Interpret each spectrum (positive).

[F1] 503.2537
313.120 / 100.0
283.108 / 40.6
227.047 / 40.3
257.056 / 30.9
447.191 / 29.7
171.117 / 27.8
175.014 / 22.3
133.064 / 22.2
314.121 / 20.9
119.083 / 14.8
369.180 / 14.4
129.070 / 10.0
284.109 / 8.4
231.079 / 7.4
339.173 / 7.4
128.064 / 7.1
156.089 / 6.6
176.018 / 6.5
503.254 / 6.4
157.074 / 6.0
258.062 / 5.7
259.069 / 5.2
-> Best ion formula, uncertain: C28H40O6P+. RT 8.7 min.
Peaks:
  503.254 = C28H40O6P+ precursor
  447.191 = C24H32O6P+ (loss of C4H8)
  369.180 = C19H30O5P+ (loss of C9H10O)
  313.120 = C15H22O5P+ (loss of C13H18O)
  283.108 = C14H20O4P+
  257.056 = C11H14O5P+
  175.014 = C6H8O4P+
  171.117 = C13H15+
  133.064 = C9H9O+
  129.070 = C10H9+

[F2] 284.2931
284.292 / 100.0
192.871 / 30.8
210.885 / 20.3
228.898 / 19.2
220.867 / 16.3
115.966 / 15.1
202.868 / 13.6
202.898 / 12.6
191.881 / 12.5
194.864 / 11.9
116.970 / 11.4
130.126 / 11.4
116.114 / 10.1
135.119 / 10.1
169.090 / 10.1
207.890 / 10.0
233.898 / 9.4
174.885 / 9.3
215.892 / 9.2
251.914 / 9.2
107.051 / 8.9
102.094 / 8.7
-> Best ion formula, uncertain: C18H38NO+. This scan alone may not settle the call. Some main peaks are unassigned, so the spectrum may be mixed. RT 8.9 min.

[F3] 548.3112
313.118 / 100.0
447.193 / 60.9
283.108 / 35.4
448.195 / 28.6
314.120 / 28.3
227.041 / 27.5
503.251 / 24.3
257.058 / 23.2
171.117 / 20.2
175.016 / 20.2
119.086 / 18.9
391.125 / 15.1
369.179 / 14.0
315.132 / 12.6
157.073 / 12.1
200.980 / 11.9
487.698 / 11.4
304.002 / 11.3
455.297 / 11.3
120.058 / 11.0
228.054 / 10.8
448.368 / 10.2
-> Losses from the precursor: C2H7N to 503.251. By mass alone: 171.117 C13H15+, 119.086 C9H11+. RT 8.7 min.

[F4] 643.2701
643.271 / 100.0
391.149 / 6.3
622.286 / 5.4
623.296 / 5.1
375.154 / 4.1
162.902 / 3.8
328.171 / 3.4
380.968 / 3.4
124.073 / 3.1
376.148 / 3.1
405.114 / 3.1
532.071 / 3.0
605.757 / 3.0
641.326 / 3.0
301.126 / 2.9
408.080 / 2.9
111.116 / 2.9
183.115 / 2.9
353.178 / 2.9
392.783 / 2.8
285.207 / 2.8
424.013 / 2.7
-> Best ion formula, uncertain: C32H44NaO12+. RT 9.5 min.

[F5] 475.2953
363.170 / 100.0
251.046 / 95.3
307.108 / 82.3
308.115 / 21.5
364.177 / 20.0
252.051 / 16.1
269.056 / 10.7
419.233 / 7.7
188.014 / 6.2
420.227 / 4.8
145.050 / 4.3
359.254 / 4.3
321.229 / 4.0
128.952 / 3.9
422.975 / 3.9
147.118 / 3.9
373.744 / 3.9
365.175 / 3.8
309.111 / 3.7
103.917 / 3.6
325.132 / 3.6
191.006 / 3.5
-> [M+H]+ of C28H43O4P; best candidate, uncertain: bis(2,4-ditert-butylphenyl) hydrogen phosphate, CC(C)(C)c1ccc(OP(=O)(O)Oc2ccc(C(C)(C)C)cc2C(C)(C)C)c(C(C)(C)C)c1. Class: Organic phosphoric acids and derivatives. RT 8.3 min.
Possible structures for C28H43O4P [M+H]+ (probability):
  bis(2,4-ditert-butylphenyl) hydrogen phosphate, CC(C)(C)c1ccc(OP(=O)(O)Oc2ccc(C(C)(C)C)cc2C(C)(C)C)c(C(C)(C)C)c1, p=68%
  none of these, p=32%
Peaks:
  419.233 = C24H36O4P+ (loss of C4H8)
  363.170 = C20H28O4P+ (loss of C8H16)
  307.108 = C16H20O4P+ (loss of C12H24)
  251.046 = C12H12O4P+

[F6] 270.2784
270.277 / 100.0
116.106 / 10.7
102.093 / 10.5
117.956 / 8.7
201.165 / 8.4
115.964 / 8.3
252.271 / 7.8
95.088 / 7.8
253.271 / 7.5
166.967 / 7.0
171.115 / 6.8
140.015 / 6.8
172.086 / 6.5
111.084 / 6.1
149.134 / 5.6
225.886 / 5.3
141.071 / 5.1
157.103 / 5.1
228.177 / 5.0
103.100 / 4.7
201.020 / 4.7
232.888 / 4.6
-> Best ion formula, uncertain: C17H36NO+. RT 8.4 min.

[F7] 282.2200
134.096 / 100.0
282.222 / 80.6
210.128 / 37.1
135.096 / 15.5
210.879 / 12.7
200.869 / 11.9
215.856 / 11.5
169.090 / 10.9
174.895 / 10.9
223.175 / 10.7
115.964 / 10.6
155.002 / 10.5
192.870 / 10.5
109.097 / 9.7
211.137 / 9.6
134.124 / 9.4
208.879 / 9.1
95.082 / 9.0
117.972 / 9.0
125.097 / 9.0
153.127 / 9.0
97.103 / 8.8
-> Best ion formula, uncertain: C20H28N+. RT 9.2 min.
Possible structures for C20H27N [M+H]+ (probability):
  N-phenyl-4-(2,4,4-trimethylpentan-2-yl)aniline, CC(C)(C)CC(C)(C)c1ccc(Nc2ccccc2)cc1, p=40%
  DBDPA, CC(C)(C)c1ccc(Nc2ccc(C(C)(C)C)cc2)cc1, p=4%
  none of these, p=56%
Peaks:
  282.222 = C20H28N+ precursor
  210.128 = C15H16N+ (loss of C5H12)
  134.096 = C9H12N+ (loss of C11H16)

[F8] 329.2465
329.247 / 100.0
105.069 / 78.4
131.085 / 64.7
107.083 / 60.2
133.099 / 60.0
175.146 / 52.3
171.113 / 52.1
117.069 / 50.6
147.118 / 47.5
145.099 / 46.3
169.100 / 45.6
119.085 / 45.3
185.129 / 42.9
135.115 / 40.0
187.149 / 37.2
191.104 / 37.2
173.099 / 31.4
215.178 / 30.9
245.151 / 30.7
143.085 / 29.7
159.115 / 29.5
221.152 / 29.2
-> Composition C22H33O2+; not identified further. Some main peaks are unassigned, so the spectrum may be mixed. RT 8.5 min.

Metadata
Organism: Homo sapiens
Mass spectrometer: maXis
Method: organic extract, maXis
Material: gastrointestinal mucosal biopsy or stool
Title: Human dataset
